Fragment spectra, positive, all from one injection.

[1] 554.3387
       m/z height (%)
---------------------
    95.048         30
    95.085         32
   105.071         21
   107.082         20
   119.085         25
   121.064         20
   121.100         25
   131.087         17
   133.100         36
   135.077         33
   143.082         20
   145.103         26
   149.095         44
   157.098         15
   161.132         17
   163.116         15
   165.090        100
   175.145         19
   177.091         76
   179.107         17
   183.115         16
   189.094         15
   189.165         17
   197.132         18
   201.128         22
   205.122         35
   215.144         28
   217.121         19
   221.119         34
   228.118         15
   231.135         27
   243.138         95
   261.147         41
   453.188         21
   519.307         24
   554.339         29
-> By mass alone: 165.090 C10H13O2+, 161.132 C12H17+, 133.100 C10H13+, 121.064 C8H9O+, 119.085 C9H11+, 95.085 C7H11+. Retention time: 3.9 min.

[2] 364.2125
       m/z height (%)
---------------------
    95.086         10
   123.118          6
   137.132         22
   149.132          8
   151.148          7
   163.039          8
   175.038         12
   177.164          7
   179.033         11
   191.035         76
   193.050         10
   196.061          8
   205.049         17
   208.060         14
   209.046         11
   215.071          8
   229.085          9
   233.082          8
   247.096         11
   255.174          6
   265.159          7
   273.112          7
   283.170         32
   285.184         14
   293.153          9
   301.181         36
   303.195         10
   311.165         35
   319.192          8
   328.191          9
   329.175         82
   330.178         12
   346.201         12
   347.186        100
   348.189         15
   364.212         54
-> Likely metal adduct ion. Retention time: 3.9 min.

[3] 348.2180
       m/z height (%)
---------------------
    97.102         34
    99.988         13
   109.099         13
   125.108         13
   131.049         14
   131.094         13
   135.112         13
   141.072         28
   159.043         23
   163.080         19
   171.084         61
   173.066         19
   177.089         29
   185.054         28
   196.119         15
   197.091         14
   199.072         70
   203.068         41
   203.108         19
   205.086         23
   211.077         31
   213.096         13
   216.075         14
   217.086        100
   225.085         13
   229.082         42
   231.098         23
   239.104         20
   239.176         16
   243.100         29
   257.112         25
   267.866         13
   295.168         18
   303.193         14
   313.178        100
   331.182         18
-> By mass alone: 135.112 C5H15N2O2+. Retention time: 3.9 min.

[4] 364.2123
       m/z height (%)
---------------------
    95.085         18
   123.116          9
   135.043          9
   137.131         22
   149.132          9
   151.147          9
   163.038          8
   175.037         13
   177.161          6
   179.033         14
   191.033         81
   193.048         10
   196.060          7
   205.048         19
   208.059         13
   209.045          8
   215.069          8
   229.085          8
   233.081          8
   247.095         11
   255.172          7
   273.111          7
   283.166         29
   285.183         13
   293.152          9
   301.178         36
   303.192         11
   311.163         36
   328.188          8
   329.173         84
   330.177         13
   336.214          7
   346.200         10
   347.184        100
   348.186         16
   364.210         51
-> Likely metal adduct ion. Retention time: 3.9 min.

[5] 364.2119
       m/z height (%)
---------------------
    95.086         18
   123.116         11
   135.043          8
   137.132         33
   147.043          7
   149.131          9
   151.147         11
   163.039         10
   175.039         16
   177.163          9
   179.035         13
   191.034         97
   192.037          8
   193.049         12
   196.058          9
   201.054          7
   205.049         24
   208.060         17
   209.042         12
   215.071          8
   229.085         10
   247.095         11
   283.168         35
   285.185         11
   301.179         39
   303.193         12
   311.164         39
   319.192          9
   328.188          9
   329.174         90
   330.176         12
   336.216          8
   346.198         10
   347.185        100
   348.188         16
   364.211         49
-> Likely metal adduct ion. Retention time: 3.9 min.

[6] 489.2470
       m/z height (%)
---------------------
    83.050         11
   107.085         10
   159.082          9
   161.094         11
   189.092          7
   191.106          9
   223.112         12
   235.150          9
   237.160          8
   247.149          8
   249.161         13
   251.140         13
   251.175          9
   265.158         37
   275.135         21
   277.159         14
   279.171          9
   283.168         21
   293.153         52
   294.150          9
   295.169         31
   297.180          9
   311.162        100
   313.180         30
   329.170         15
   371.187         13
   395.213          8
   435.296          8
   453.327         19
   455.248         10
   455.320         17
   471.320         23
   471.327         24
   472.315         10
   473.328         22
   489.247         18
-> Ion formula probably C27H37O8+. Retention time: 4.0 min.

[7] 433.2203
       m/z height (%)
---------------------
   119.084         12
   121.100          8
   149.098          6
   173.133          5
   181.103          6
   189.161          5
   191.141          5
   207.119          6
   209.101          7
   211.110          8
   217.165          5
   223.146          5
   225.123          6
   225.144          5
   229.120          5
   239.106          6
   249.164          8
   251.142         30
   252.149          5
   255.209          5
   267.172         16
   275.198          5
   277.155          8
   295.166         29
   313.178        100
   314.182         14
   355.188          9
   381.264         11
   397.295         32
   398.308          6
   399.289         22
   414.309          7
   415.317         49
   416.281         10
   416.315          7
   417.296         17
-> Ion formula probably C24H33O7+. Retention time: 4.0 min.

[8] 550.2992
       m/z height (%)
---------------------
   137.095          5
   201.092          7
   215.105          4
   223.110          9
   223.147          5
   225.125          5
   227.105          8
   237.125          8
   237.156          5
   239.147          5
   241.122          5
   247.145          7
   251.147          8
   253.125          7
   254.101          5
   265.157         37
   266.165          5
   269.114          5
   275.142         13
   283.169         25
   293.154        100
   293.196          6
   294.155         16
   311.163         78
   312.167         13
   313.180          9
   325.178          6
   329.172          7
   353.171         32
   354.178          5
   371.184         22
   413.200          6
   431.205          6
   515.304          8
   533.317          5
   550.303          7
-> Ion C29H44NO9+, likely [M+NH4]+ of C29H40O9; structure open. Class: Prenol lipids. Retention time: 4.1 min.
Assigned peaks: m/z 137.095 C9H13O+; m/z 215.105 C14H15O2+; m/z 223.110 C16H15O+; m/z 223.147 C17H19+; m/z 225.125 C16H17O+; m/z 227.105 C15H15O2+; m/z 237.125 C17H17O+; m/z 239.147 C10H23O6+; m/z 241.122 C16H17O2+; m/z 251.147 C11H23O6+; m/z 254.101 C12H16NO5+; m/z 265.157 C19H21O+; m/z 275.142 C20H19O+; m/z 283.169 C19H23O2+; m/z 311.163 C20H23O3+; m/z 325.178 C21H25O3+; m/z 329.172 C20H25O4+; m/z 371.184 C22H27O5+; m/z 431.205 C24H31O7+; m/z 550.303 C29H44NO9+ precursor

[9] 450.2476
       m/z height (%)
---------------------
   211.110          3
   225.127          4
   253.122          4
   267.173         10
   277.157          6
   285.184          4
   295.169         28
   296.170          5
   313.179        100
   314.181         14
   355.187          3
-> Ion C24H36NO7+, likely [M+NH4]+ of C24H32O7; structure open. Retention time: 4.1 min.
Assigned peaks: m/z 267.173 C19H23O+; m/z 313.179 C20H25O3+

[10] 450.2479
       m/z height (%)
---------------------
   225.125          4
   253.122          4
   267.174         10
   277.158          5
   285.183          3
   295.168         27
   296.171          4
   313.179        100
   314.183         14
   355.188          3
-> Ion C24H36NO7+, likely [M+NH4]+ of C24H32O7; structure open. Retention time: 4.1 min.
Assigned peaks: m/z 267.174 C19H23O+; m/z 313.179 C20H25O3+

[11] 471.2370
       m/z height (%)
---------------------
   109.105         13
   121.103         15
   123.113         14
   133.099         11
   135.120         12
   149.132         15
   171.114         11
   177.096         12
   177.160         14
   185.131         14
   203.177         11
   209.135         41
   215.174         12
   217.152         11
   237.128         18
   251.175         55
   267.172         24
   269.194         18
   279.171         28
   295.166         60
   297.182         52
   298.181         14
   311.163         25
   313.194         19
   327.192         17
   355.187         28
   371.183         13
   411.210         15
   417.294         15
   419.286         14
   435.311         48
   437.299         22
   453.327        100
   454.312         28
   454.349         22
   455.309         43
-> Unassigned. Retention time: 4.1 min.

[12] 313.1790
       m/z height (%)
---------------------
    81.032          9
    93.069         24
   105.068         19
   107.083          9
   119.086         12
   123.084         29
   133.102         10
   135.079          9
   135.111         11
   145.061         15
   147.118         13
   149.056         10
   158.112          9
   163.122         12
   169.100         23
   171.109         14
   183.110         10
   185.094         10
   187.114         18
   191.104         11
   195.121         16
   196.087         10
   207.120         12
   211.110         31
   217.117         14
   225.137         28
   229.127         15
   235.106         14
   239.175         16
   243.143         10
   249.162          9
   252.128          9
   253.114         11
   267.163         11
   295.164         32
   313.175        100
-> Precursor loses CH2O2 + H2O to 249.162. By mass alone: 169.100 C13H13+, 163.122 C10H15N2+, 93.069 C7H9+. Retention time: 4.2 min.

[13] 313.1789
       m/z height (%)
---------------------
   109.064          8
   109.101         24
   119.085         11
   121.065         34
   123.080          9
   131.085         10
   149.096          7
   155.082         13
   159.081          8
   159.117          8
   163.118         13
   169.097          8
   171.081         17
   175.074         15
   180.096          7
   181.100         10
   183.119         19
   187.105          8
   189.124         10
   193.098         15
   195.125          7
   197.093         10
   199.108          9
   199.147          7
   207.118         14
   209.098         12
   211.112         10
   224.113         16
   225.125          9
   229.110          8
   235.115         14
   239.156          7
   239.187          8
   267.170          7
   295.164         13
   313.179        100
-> Ion formula probably C20H25O3+. Retention time: 4.2 min.

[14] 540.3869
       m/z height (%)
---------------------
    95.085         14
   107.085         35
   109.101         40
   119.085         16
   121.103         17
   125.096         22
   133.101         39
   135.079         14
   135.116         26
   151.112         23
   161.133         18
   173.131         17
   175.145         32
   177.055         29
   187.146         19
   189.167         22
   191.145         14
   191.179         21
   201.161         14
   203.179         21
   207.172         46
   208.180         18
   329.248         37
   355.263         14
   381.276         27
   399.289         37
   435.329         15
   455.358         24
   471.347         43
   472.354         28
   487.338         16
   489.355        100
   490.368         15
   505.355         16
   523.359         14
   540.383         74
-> Ion formula probably C30H54NO7+. This ion alone may not settle the call. Retention time: 4.2 min.

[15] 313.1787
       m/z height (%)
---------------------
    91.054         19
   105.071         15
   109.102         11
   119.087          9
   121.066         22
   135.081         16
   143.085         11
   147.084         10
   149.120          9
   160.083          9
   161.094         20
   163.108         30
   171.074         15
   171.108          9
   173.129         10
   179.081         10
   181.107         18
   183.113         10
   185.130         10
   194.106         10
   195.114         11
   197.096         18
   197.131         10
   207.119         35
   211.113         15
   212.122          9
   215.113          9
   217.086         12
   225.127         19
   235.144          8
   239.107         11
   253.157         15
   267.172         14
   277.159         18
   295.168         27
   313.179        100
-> Ion formula probably C20H25O3+. Retention time: 4.2 min.

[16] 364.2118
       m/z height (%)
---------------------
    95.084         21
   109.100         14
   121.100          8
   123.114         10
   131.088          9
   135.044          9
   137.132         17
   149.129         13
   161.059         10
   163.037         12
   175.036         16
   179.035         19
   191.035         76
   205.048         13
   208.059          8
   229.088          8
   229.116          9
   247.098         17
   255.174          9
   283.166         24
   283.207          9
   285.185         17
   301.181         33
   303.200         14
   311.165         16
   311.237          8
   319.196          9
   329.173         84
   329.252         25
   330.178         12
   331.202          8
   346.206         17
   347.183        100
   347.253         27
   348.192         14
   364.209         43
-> Likely metal adduct ion. Retention time: 4.2 min.

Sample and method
Species: Euphorbia abdelkuri
Mass spectrometer: maXis
Run details: setting: botanical garden greenhouse; material: whole plant, pooled specimens; extract: ethyl acetate then acetonitrile; method: LC-MS/MS reverse phase C18, ESI positive, qTOF maXis II
Dataset: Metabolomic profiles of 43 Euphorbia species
